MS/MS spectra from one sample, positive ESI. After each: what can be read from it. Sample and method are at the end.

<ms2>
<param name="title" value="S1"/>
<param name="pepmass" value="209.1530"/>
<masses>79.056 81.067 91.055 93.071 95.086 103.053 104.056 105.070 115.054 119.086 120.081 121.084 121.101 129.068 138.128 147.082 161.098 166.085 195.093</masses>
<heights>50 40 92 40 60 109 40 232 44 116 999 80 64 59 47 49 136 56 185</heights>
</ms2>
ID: Small ions: 121.101 C9H13+, 119.086 C9H11+, 105.070 C8H9+, 91.055 C7H7+. No formula scored well. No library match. It comes off at 3.6 min.

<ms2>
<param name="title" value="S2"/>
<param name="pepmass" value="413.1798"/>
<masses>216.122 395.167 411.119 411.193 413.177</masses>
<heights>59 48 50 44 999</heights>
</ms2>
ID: Ion formula probably C18H30NaO9+. A better scan would help confirm this. It comes off at 3.6 min.

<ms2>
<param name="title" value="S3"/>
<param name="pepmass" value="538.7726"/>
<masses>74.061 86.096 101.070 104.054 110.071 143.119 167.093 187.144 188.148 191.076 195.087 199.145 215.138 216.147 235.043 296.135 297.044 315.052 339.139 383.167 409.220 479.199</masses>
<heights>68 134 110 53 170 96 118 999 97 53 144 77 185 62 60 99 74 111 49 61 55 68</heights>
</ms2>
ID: Small ions: 110.071 C5H8N3+, 86.096 C5H12N+. No formula scored well. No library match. It comes off at 3.6 min.

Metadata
Source given for the study: food metagenome
MS platform: maXis
Preparation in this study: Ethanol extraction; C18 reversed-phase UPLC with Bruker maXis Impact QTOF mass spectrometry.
Method: C18 RP-UPLC, Bruker maXis Impact QTOF
Extract: ethanol
Material: food
Project: ONR - Human Diet - QTOF
